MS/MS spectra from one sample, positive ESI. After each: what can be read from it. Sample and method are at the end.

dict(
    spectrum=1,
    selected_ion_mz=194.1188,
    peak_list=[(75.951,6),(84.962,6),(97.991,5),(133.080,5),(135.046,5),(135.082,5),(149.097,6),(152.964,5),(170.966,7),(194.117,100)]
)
Tentative composition C11H16NO2+. A better scan would help confirm this. tR 3.2 min.

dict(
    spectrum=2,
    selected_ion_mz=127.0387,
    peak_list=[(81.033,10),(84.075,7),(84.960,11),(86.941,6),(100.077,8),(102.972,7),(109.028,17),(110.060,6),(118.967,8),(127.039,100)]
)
Tentative composition C6H7O3+. tR 3.9 min.

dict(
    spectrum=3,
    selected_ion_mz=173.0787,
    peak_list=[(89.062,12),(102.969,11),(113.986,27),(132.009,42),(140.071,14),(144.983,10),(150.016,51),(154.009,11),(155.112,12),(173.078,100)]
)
Tentative composition C6H14NaO4+. The call may need more than this one scan. Some main peaks are unassigned, so the spectrum may be mixed. tR 4.0 min.

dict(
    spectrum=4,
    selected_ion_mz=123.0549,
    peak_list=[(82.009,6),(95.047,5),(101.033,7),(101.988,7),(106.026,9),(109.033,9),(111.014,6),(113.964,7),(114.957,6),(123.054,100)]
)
Tentative composition C6H7N2O+. A better scan would help confirm this. tR 3.8 min.

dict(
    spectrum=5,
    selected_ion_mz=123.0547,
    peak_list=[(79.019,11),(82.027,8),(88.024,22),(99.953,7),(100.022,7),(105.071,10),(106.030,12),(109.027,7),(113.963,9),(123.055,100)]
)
Tentative composition C6H7N2O+. A better scan would help confirm this. tR 3.5 min.

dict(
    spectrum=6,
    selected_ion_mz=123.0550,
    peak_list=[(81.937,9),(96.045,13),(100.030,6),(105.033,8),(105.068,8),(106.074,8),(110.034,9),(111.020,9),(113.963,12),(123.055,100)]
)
Tentative composition C6H7N2O+. tR 3.4 min.

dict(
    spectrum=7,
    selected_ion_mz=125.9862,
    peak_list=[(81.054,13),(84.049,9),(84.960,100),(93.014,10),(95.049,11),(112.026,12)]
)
Likely calcium adduct ion: CaC3H4NO2+. A better scan would help confirm this. tR 3.0 min.

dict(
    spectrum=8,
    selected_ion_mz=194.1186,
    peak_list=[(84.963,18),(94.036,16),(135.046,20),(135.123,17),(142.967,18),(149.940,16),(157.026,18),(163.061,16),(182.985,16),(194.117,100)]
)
Tentative composition C11H16NO2+. A better scan would help confirm this. Some main peaks are unassigned, so the spectrum may be mixed. tR 3.6 min.

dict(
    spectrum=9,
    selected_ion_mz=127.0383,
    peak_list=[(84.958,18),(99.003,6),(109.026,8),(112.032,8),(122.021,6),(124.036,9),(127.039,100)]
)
Tentative composition C6H7O3+. A better scan would help confirm this. tR 2.9 min.

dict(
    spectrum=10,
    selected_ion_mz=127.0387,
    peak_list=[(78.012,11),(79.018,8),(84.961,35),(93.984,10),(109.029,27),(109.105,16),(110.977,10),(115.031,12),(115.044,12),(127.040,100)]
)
Tentative composition C6H7O3+. A better scan would help confirm this. tR 3.3 min.

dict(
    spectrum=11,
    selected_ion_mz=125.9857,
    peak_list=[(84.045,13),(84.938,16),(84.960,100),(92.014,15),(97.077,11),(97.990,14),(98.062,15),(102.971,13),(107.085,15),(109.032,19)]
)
Reads as inorganic or metal-containing ion. tR 3.8 min.

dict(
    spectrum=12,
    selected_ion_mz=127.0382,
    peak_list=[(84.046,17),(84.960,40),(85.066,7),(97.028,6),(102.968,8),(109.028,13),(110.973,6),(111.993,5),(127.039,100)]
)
Tentative composition C6H7O3+. A better scan would help confirm this. tR 3.8 min.

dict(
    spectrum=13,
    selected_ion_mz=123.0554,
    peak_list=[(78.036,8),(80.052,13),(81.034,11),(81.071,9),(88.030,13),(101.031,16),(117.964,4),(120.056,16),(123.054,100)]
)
Tentative composition C6H7N2O+. tR 3.7 min.

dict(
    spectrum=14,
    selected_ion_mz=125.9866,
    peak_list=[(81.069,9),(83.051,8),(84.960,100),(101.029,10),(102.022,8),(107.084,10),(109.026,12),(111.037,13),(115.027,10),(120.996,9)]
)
Reads as inorganic or metal-containing ion. tR 4.0 min.

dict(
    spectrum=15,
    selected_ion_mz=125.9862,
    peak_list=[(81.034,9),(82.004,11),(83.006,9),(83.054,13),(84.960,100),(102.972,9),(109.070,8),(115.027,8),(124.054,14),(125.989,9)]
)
Reads as inorganic or metal-containing ion. A better scan would help confirm this. tR 3.6 min.

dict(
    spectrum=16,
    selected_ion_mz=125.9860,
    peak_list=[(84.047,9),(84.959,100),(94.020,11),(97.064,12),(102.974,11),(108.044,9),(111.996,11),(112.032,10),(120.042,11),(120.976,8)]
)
Reads as inorganic or metal-containing ion. A better scan would help confirm this. tR 3.8 min.

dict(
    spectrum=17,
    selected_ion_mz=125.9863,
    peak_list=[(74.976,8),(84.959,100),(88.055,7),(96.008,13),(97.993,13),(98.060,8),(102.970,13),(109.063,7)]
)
Reads as inorganic or metal-containing ion. tR 3.9 min.

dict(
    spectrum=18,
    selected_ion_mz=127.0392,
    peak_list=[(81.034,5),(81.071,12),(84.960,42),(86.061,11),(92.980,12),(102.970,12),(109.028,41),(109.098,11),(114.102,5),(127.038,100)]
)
Tentative composition C6H7O3+. A better scan would help confirm this. tR 3.5 min.

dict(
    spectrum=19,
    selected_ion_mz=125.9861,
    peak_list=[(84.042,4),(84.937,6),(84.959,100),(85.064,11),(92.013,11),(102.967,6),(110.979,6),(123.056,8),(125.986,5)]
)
Reads as inorganic or metal-containing ion. A better scan would help confirm this. tR 3.7 min.

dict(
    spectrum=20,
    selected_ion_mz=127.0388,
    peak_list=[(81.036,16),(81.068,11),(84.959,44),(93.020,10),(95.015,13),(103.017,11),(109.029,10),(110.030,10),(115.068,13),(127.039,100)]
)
Tentative composition C6H7O3+. tR 3.2 min.

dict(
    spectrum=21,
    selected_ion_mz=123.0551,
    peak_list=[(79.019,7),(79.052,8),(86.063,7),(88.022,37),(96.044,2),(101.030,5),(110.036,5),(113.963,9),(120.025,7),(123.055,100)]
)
Ion C6H7N2O+, likely [M+H]+ of C6H6N2O; structure open. tR 3.9 min.

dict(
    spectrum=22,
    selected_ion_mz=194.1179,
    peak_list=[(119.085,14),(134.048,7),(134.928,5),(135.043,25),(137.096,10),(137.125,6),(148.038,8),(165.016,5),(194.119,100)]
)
Neutral losses: C2H5NO2 to 119.085. Small ions: 119.085 C9H11+. tR 3.5 min.

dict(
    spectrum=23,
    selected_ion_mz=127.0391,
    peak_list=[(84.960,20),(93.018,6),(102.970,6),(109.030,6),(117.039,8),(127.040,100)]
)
Tentative composition C6H7O3+. A better scan would help confirm this. tR 3.5 min.

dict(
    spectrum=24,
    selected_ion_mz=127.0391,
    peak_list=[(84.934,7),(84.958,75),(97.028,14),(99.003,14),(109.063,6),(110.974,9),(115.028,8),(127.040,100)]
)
Tentative composition C6H7O3+. tR 2.9 min.

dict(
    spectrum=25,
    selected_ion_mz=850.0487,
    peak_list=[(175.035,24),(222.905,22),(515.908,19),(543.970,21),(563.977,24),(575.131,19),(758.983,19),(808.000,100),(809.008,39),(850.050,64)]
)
Neutral losses: C3H6 to 808.000, C3H9NO2 to 758.983. tR 3.2 min.

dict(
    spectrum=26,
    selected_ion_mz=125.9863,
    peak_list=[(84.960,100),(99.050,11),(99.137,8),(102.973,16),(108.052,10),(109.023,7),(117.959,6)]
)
Reads as inorganic or metal-containing ion. A better scan would help confirm this. tR 3.8 min.

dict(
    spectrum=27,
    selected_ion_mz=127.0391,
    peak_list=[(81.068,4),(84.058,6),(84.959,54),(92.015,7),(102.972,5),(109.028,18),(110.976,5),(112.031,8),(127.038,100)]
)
Tentative composition C6H7O3+. tR 2.8 min.

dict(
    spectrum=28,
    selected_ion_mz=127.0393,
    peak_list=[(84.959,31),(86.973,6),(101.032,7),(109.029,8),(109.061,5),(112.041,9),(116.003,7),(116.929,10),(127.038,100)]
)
Tentative composition C6H7O3+. A better scan would help confirm this. tR 3.3 min.

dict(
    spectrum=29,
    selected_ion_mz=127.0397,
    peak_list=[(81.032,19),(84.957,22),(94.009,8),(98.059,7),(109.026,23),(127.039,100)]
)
Tentative composition C6H7O3+. A better scan would help confirm this. tR 2.9 min.

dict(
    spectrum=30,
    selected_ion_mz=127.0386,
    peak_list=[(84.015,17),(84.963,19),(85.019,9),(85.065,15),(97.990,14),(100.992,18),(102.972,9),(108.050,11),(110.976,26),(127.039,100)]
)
Tentative composition C6H7O3+. A better scan would help confirm this. tR 3.9 min.

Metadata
MS platform: maXis 4G
Run type: blank
Method: maXis 4G LC-MS
Data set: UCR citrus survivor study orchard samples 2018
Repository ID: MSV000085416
